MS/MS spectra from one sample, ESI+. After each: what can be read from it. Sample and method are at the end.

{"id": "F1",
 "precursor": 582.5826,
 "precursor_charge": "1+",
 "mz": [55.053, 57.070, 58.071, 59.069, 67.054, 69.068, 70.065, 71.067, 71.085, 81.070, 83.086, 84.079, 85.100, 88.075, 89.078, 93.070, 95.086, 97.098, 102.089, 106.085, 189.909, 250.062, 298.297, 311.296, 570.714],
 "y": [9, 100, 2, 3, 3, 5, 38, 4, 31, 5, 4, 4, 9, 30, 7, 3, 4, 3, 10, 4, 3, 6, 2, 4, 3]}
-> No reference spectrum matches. Formula candidates: C37H76NO3+, score 0.56. The first would be C37H75NO3 as [M+H]+. If C37H76NO3+: fragments: 95.086 C7H11+, 88.075 C4H10NO+, 85.100 C6H13+, 83.086 C6H11+, 81.070 C6H9+, 71.085 C5H11+, 70.065 C4H8N+, 69.068 C5H9+, 57.070 C4H9+, 55.053 C4H7+. tR 210 s.

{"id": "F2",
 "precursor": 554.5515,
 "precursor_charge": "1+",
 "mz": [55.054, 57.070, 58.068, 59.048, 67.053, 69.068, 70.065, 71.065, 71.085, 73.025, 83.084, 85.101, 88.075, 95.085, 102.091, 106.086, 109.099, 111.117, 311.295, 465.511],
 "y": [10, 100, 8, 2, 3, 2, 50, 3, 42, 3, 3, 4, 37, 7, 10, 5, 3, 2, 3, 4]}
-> Tentative composition C35H72NO3+. tR 211 s.
Peak formulas, by exact mass: 55.054: C4H7+ | 57.070: C4H9+ | 71.085: C5H11+ | 95.085: C7H11+

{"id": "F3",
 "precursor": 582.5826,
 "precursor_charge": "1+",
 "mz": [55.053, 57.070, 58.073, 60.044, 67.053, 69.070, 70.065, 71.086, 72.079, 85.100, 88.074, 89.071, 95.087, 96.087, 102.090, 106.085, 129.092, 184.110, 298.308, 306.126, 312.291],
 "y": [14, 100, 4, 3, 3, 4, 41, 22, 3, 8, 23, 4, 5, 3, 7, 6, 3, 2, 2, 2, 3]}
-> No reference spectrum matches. Formula candidates: C37H76NO3+, score 0.56. The first would be C37H75NO3 as [M+H]+. If C37H76NO3+: fragments: 106.085 C4H12NO2+, 102.090 C5H12NO+, 88.074 C4H10NO+, 85.100 C6H13+, 71.086 C5H11+, 70.065 C4H8N+, 69.070 C5H9+, 57.070 C4H9+, 55.053 C4H7+. tR 211 s.

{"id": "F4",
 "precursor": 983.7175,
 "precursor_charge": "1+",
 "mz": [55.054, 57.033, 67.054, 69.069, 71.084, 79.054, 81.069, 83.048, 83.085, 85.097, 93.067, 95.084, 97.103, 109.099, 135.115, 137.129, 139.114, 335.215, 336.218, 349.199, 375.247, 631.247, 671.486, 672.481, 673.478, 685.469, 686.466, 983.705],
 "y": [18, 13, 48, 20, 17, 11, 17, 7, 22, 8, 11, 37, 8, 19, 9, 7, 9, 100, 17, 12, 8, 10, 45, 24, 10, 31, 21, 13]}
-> Tentative composition C57H100NaO11+. tR 211 s.
Peak formulas, by exact mass: 55.054: C4H7+ | 57.033: C3H5O+ | 67.054: C5H7+ | 69.069: C5H9+ | 71.084: C5H11+ | 79.054: C6H7+ | 81.069: C6H9+ | 83.085: C6H11+ | 335.215: C18H32NaO4+ | 375.247: C21H36NaO4+ | 673.478: C35H70NaO10+ | 983.705: precursor

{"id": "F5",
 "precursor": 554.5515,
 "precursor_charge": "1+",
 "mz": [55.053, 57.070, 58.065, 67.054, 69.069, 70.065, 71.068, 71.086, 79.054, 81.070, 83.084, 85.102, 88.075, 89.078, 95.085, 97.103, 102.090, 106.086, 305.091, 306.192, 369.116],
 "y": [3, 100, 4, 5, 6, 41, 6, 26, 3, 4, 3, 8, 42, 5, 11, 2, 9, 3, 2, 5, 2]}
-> Tentative composition C35H72NO3+. tR 211 s.
Peak formulas, by exact mass: 57.070: C4H9+ | 67.054: C5H7+ | 69.069: C5H9+ | 71.086: C5H11+ | 81.070: C6H9+ | 85.102: C6H13+ | 95.085: C7H11+

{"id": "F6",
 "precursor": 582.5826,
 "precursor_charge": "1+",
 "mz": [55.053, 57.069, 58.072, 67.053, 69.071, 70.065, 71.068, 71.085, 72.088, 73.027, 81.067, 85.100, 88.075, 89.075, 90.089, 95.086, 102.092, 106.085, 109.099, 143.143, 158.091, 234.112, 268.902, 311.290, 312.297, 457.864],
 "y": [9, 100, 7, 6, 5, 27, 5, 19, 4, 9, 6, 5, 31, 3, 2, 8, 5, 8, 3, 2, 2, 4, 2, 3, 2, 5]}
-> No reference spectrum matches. Formula candidates: C37H76NO3+, score 0.62. The first would be C37H75NO3 as [M+H]+. If C37H76NO3+: fragments: 106.085 C4H12NO2+, 102.092 C5H12NO+, 95.086 C7H11+, 88.075 C4H10NO+, 85.100 C6H13+, 73.027 C3H5O2+, 71.085 C5H11+, 70.065 C4H8N+, 69.071 C5H9+, 67.053 C5H7+, 57.069 C4H9+, 55.053 C4H7+. tR 212 s.

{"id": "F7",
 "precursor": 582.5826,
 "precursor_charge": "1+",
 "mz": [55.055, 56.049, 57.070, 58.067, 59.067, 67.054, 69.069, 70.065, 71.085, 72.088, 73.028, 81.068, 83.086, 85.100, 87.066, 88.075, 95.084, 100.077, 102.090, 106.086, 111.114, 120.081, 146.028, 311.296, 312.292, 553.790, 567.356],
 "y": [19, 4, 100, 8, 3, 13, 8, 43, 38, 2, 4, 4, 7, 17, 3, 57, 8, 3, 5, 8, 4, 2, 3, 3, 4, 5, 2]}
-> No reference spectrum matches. Formula candidates: C37H76NO3+, score 0.49. By mass alone: 106.086 C4H12NO2+, 88.075 C4H10NO+, 85.100 C6H13+, 83.086 C6H11+, 71.085 C5H11+, 70.065 C4H8N+, 69.069 C5H9+, 57.070 C4H9+, 55.055 C4H7+. Often a marker: 70.065 (proline immonium); isomers are possible. tR 212 s.

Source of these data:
Organism: Antarctic bacteria
MS platform: Agilent QTOF
Study: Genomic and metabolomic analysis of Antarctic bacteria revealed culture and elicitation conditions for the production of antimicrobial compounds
Tags: Metabolome, Antarctic, Bacteria
Accession: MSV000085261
